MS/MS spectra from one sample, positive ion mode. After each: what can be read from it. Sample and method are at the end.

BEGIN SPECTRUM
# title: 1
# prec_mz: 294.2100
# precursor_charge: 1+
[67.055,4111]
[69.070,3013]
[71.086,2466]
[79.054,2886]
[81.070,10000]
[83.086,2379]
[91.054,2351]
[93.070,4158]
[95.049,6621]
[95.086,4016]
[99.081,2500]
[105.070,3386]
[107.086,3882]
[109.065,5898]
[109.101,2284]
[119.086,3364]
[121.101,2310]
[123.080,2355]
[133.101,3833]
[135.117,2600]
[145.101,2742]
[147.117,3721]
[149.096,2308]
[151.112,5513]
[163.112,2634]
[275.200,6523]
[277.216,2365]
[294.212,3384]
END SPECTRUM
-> Small ions: 93.070 C7H9+, 91.054 C7H7+, 83.086 C6H11+, 81.070 C6H9+, 79.054 C6H7+, 71.086 C5H11+, 69.070 C5H9+, 67.055 C5H7+. No confident formula. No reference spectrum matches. Elutes at 179 s.

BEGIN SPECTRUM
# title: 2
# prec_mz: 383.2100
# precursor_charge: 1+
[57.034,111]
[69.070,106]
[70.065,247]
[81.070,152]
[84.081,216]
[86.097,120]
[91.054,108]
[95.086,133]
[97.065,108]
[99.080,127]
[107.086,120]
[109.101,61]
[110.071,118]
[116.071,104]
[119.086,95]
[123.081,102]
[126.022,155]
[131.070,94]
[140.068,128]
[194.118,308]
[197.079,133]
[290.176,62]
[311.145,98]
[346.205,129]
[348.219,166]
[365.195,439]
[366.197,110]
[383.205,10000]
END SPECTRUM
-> Small ions: 107.086 C8H11+, 95.086 C7H11+, 91.054 C7H7+, 86.097 C5H12N+, 84.081 C5H10N+, 81.070 C6H9+, 70.065 C4H8N+, 57.034 C3H5O+. No confident formula. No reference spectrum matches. Elutes at 180 s.

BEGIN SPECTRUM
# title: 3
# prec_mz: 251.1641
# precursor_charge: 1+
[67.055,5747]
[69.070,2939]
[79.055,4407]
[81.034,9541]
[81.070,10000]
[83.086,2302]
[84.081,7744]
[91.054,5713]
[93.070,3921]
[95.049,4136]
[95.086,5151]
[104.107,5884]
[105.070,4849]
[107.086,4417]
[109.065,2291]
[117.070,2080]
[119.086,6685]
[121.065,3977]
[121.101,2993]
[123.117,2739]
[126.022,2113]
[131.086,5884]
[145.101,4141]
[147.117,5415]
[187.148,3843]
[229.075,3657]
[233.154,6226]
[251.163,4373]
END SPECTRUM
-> Mass differences fit H2O to 233.154, CH2O2 + H2O to 187.148. Small ions: 147.117 C11H15+, 131.086 C10H11+, 119.086 C9H11+, 104.107 C5H14NO+, 91.054 C7H7+, 84.081 C5H10N+, 81.070 C6H9+, 67.055 C5H7+. No confident formula. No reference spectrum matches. Elutes at 180 s.

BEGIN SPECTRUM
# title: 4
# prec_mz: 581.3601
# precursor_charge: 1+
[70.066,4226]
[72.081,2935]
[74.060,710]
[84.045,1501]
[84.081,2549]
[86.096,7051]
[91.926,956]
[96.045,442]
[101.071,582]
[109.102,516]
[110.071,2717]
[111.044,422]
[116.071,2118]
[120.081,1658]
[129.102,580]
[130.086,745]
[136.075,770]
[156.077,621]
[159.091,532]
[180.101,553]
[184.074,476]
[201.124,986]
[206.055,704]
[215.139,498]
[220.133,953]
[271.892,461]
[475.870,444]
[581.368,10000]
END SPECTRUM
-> Small ions: 120.081 C8H10N+, 116.071 C5H10NO2+, 86.096 C5H12N+, 84.081 C5H10N+, 84.045 C4H6NO+, 74.060 C3H8NO+, 72.081 C4H10N+, 70.066 C4H8N+. No confident formula. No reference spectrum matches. Elutes at 180 s.

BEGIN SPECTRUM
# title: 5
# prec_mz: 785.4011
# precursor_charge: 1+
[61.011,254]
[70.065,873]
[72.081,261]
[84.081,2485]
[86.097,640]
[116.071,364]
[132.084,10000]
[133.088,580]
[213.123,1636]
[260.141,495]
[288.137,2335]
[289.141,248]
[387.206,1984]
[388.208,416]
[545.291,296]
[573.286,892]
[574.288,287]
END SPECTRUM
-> Likely formula C38H56N8O8S ([M+H]+, ion C38H57N8O8S+). Confidence 0.78. Elutes at 182 s.
Ranked candidates for C38H56N8O8S [M+H]+: CSCCC(C(=O)NC(CCC(N)=O)C(=O)NC(C(=O)NC(Cc1c[nH]c2ccccc12)C(=O)N1CCCC1C(=O)N1CCCC1C(=O)O)C(C)C)N(C)C (in silico) (0.10); none of these (0.90)

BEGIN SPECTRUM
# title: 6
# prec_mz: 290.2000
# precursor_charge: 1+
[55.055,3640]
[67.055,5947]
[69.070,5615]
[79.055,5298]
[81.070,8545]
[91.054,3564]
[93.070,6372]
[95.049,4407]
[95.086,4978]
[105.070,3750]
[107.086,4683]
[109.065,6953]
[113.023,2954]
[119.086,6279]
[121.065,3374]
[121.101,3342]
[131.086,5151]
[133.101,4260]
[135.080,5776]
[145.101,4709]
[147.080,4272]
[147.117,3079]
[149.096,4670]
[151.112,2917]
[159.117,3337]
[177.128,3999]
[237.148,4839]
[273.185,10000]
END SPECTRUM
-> Small ions: 95.086 C7H11+, 81.070 C6H9+, 79.055 C6H7+, 69.070 C5H9+, 67.055 C5H7+, 55.055 C4H7+. No confident formula. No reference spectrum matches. Elutes at 182 s.

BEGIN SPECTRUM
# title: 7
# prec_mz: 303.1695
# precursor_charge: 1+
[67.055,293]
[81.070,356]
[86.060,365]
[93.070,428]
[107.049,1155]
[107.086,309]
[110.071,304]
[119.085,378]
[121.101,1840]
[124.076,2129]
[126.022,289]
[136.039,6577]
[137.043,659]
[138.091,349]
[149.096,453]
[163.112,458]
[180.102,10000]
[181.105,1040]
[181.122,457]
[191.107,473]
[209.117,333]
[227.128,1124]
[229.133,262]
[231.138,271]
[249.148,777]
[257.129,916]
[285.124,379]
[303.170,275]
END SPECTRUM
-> Likely formula C17H22N2O3 ([M+H]+, ion C17H23N2O3+). A better scan would help confirm this. Confidence 0.83. Elutes at 184 s.

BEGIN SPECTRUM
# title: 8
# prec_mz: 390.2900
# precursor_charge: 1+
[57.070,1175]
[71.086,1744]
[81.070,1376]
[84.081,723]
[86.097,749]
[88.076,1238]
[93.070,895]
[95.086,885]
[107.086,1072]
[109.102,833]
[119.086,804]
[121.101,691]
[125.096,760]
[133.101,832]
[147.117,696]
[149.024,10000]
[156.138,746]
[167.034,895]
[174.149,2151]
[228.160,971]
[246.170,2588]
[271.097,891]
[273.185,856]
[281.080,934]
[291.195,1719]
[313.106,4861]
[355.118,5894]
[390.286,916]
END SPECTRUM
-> Small ions: 109.102 C8H13+, 107.086 C8H11+, 95.086 C7H11+, 93.070 C7H9+, 88.076 C4H10NO+, 81.070 C6H9+, 71.086 C5H11+, 57.070 C4H9+. No confident formula. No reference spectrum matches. Elutes at 184 s.

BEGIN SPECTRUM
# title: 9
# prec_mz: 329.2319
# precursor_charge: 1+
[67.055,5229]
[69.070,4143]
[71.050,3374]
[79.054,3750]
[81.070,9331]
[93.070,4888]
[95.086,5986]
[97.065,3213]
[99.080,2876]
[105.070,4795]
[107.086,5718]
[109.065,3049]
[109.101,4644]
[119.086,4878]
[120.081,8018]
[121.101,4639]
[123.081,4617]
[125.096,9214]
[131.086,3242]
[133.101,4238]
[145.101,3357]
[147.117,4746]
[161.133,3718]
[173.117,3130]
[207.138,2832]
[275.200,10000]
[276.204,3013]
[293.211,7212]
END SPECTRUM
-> Mass differences fit 2 H2O to 293.211, 3 H2O to 275.200. Small ions: 120.081 C8H10N+, 119.086 C9H11+, 107.086 C8H11+, 105.070 C8H9+, 95.086 C7H11+, 93.070 C7H9+, 81.070 C6H9+, 67.055 C5H7+. No confident formula. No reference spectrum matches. Elutes at 185 s.

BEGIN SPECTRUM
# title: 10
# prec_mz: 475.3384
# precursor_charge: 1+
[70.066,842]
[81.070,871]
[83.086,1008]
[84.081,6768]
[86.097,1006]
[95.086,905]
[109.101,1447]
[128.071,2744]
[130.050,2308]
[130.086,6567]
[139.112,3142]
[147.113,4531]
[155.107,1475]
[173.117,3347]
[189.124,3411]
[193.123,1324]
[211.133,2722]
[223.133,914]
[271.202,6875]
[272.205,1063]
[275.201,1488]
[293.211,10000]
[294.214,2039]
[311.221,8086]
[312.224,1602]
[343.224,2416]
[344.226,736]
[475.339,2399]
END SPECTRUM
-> Small ions: 130.050 C5H8NO3+, 109.101 C8H13+, 95.086 C7H11+, 86.097 C5H12N+, 84.081 C5H10N+, 83.086 C6H11+, 81.070 C6H9+, 70.066 C4H8N+. No confident formula. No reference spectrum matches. Elutes at 185 s.

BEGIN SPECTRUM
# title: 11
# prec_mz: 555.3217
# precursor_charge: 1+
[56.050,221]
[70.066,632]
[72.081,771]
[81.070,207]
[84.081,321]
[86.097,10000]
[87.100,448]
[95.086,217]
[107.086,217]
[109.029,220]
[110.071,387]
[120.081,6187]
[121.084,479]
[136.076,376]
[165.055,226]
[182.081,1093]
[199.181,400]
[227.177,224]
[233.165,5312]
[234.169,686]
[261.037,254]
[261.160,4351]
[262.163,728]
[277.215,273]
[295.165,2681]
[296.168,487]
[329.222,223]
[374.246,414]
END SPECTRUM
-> Small ions: 120.081 C8H10N+, 86.097 C5H12N+, 72.081 C4H10N+, 70.066 C4H8N+. No confident formula. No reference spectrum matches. Elutes at 186 s.

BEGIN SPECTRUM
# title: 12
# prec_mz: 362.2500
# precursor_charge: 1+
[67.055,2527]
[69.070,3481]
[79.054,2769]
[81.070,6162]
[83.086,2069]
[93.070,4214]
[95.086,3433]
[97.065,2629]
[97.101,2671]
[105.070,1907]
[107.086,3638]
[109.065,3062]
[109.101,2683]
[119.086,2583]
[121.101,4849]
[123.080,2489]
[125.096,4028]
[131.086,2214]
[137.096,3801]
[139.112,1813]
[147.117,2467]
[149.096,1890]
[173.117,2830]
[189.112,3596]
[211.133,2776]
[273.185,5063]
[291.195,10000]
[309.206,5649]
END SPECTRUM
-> Small ions: 109.101 C8H13+, 107.086 C8H11+, 97.101 C7H13+, 95.086 C7H11+, 93.070 C7H9+, 81.070 C6H9+, 79.054 C6H7+, 69.070 C5H9+. No confident formula. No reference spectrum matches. Elutes at 186 s.

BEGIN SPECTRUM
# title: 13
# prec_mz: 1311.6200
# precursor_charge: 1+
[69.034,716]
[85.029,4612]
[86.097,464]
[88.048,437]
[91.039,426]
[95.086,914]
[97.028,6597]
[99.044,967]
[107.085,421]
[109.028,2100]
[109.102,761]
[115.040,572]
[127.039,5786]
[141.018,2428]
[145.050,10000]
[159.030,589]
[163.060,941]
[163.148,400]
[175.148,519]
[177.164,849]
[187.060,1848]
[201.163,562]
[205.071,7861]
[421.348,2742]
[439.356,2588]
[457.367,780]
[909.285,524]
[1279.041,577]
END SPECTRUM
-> Likely formula C61H98O30 ([M+H]+, ion C61H99O30+). Confidence 0.90. Elutes at 187 s.

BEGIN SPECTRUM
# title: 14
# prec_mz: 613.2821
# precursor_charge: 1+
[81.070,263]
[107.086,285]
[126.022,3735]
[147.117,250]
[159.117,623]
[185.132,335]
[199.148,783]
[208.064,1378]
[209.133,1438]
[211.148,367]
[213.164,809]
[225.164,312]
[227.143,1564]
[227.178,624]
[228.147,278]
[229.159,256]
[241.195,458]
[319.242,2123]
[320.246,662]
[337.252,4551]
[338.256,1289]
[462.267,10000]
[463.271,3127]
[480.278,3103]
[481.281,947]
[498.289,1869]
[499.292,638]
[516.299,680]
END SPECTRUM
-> [M+NH4]+ of C26H45NO10S2; a weak lead is 3-Sulfocholyltaurine, CC(CCC(=O)NCCS(=O)(=O)O)C1CCC2C3C(O)CC4CC(OS(=O)(=O)O)CCC4(C)C3CC(O)C12C or something close to it. Confidence 0.52. Elutes at 187 s.
Ranked candidates for C26H45NO10S2 [M+NH4]+: 3-Sulfocholyltaurine, CC(CCC(=O)NCCS(=O)(=O)O)C1CCC2C3C(O)CC4CC(OS(=O)(=O)O)CCC4(C)C3CC(O)C12C (0.28); CC(CCC(=O)NCCS(=O)(=O)O)C1CCC2C3C(OS(=O)(=O)O)CC4CC(O)CCC4(C)C3CC(O)C12C (0.14); CC(CCC(=O)NCCS(=O)(=O)O)C1CCC2C3C(O)CC4CC(O)CCC4(C)C3CC(OS(=O)(=O)O)C12C (in silico) (0.03); none of these (0.55)

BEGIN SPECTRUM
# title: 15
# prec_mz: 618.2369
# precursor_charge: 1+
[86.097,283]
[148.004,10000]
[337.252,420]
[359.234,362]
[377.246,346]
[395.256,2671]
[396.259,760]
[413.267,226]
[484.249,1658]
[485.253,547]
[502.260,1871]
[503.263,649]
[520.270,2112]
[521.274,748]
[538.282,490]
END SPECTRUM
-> Fragment formulas: 538.282 C26H45NNaO7S+, 520.270 C26H43NNaO6S+. [M+Na]+ of C26H45NO10S2; a weak lead is 3-Sulfocholyltaurine, CC(CCC(=O)NCCS(=O)(=O)O)C1CCC2C3C(O)CC4CC(OS(=O)(=O)O)CCC4(C)C3CC(O)C12C or something close to it. Likely class: Steroids and steroid derivatives. Confidence 0.52. Elutes at 187 s.
Ranked candidates for C26H45NO10S2 [M+Na]+: 3-Sulfocholyltaurine, CC(CCC(=O)NCCS(=O)(=O)O)C1CCC2C3C(O)CC4CC(OS(=O)(=O)O)CCC4(C)C3CC(O)C12C (0.14); CC(CCC(=O)NCCS(=O)(=O)O)C1CCC2C3C(OS(=O)(=O)O)CC4CC(O)CCC4(C)C3CC(O)C12C (0.09); CC(CCC(=O)NCCS(=O)(=O)O)C1CCC2C3C(OS(=O)(=O)O)C(O)C4CC(O)CCC4(C)C3CCC12C (0.07); none of these (0.70)

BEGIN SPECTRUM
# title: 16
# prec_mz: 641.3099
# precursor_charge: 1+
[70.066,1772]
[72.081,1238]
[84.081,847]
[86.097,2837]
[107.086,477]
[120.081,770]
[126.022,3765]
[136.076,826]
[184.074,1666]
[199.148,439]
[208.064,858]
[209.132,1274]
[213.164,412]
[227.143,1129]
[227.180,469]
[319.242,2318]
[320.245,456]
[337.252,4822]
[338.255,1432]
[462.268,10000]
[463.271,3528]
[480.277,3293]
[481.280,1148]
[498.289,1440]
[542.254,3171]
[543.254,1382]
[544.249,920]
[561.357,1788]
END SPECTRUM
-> Small ions: 120.081 C8H10N+, 86.097 C5H12N+, 84.081 C5H10N+, 72.081 C4H10N+, 70.066 C4H8N+. No confident formula. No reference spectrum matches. Elutes at 189 s.

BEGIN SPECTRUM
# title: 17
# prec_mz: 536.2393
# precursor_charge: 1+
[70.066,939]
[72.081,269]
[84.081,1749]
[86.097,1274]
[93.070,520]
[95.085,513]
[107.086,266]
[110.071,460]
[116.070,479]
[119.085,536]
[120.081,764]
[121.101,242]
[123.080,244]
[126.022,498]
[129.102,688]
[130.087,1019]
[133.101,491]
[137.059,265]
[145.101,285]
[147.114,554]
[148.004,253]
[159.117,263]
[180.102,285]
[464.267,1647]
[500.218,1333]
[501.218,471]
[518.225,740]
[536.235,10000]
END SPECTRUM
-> Mass differences fit 2 H2O to 500.218. Small ions: 120.081 C8H10N+, 119.085 C9H11+, 116.070 C5H10NO2+, 95.085 C7H11+, 93.070 C7H9+, 86.097 C5H12N+, 84.081 C5H10N+, 70.066 C4H8N+. No confident formula. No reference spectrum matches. Elutes at 189 s.

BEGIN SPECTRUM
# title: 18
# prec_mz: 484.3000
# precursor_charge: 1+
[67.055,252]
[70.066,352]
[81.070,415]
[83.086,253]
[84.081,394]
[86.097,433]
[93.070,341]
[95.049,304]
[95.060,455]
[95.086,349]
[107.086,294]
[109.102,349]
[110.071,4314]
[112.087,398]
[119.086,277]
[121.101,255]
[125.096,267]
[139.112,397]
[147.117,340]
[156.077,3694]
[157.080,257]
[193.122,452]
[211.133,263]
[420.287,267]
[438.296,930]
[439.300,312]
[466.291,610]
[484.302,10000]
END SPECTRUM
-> Mass differences fit H2O to 466.291, CH2O2 to 438.296. Ion formula probably C24H42N3O7+. A better scan would help confirm this. Confidence 0.73. Elutes at 190 s.

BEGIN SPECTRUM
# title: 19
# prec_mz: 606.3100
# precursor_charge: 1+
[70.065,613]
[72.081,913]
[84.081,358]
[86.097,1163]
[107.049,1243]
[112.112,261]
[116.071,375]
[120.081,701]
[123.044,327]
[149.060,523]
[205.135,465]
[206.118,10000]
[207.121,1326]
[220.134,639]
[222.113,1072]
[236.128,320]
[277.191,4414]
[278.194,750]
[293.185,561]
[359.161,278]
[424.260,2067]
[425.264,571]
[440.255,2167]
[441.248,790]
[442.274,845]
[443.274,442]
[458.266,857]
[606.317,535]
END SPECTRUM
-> Small ions: 120.081 C8H10N+, 86.097 C5H12N+, 72.081 C4H10N+, 70.065 C4H8N+. No confident formula. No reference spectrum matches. Elutes at 190 s.

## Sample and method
Organism: Mus musculus
Instrument: Q Exactive
Preparation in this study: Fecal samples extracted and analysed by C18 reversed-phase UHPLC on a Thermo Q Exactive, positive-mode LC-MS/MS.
Strain: C57BL/6N
Time: before sleep disruption
Method: C18 RP UHPLC, Q Exactive, positive mode
Medium: regular chow diet
Material: feces
Treatment: sleep disruption
Latitude and longitude as deposited: 42.06 N, 87.67 W
Dataset: ONR MouseStudy
